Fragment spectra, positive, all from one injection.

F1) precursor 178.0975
58.0655 | 173 [C3H8N+]
88.0216 | 115
91.0544 | 181 [C7H7+ (C2H5N3O lost)]
95.0858 | 89 [C7H11+ (C2HN3O lost)]
96.9379 | 98
107.0856 | 90 [C8H11+ (CHN3O lost)]
119.0496 | 686 [C8H7O+ (CH5N3 lost)]
121.1014 | 107
136.0870 | 295 [C7H10N3+ (C2H2O lost)]
137.0954 | 102 [C7H11N3+•]
150.1022 | 118 [C8H12N3+ (CO lost)]
155.9752 | 703
161.0716 | 94 [C9H9N2O+ (NH3 lost)]
178.0973 | 999 [precursor]
ID: Ion formula probably C9H12N3O+. The call may need more than this one scan. Retention 8.2 min.

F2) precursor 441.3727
57.0707 | 23 [C4H9+]
81.0700 | 29 [C6H9+]
95.0857 | 144 [C7H11+]
107.0854 | 31 [C8H11+]
135.0793 | 29
135.1166 | 51 [C10H15+]
149.0961 | 38 [C10H13O+]
235.1687 | 27 [C15H23O2+]
249.0777 | 30
287.2377 | 38 [C20H31O+]
326.6641 | 34
441.3729 | 999 [precursor]
ID: Likely 11-oxo-alpha-amyrin, CC1CCC2(C)CCC3(C)C(=CC(=O)C4C5(C)CCC(O)C(C)(C)C5CCC43C)C2C1C (C30H48O2, [M+H]+). Likely class: Prenol lipids. Retention 8.7 min.
Chance of each structure for C30H48O2 [M+H]+: 11-oxo-alpha-amyrin, CC1CCC2(C)CCC3(C)C(=CC(=O)C4C5(C)CCC(O)C(C)(C)C5CCC43C)C2C1C (75%); 11-oxo-beta-amyrin, CC1(C)CCC2(C)CCC3(C)C(=CC(=O)C4C5(C)CCC(O)C(C)(C)C5CCC43C)C2C1 (19%); other (6%)

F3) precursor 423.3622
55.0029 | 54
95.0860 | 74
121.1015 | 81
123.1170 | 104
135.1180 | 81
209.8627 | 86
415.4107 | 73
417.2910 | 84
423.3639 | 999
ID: Ion formula probably C30H47O+. Retention 9.4 min.

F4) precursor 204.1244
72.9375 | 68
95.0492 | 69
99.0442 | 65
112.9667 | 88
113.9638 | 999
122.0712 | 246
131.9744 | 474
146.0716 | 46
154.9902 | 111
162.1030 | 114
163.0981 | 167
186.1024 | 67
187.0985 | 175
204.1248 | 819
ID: Ion formula probably C10H14N5+. This scan alone may not settle the call. Retention 11.8 min.

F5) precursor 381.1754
54.9225 | 42
75.0446 | 90 [C3H7O2+]
92.0147 | 50
95.0494 | 98 [C6H7O+]
99.0441 | 258 [C5H7O2+]
118.9340 | 53
125.0593 | 193 [C7H9O2+]
141.0547 | 90 [C7H9O3+]
155.0705 | 999 [C8H11O3+]
299.9893 | 56
345.0024 | 61
ID: Ion C16H29O10+, likely [M+H]+ of C16H28O10; structure open. Retention 11.9 min.

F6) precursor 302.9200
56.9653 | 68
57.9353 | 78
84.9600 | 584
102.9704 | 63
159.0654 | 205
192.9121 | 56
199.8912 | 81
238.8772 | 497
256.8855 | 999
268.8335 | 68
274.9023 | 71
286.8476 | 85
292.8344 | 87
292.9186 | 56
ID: Likely inorganic or metal-containing ion. Retention 12.0 min.

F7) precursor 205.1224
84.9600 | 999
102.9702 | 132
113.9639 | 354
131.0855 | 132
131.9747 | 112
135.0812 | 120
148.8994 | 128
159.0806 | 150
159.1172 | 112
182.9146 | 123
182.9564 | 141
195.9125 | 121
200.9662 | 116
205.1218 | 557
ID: Ion formula probably C13H17O2+. The call may need more than this one scan. Much of the strong signal is not assigned to this ion. Retention 12.2 min.

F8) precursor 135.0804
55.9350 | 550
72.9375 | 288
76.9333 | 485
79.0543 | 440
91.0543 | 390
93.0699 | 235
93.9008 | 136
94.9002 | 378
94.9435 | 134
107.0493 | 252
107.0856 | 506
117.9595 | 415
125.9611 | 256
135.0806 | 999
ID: Composition C9H11O+; not identified further. Retention 12.3 min.

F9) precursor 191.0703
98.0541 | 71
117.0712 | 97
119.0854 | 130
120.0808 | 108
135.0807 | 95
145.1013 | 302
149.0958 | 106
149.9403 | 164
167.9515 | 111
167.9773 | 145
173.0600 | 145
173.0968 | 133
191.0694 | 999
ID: Precursor loses H2O to 173.0600, C2H2O3 to 117.0712. Low-mass fragments fit 135.0807 C9H11O+, 119.0854 C9H11+. Retention 12.3 min.

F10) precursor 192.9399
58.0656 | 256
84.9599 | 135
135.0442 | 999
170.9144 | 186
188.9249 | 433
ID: Likely inorganic or metal-containing ion. Retention 12.3 min.

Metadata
Source: Homo sapiens
Mass spectrometer: Q Exactive
Material: saliva
Time: 19:00 h
Extract: 80% methanol
Study: SEED - Saliva Dataset
Keywords: saliva, human, SEED
MassIVE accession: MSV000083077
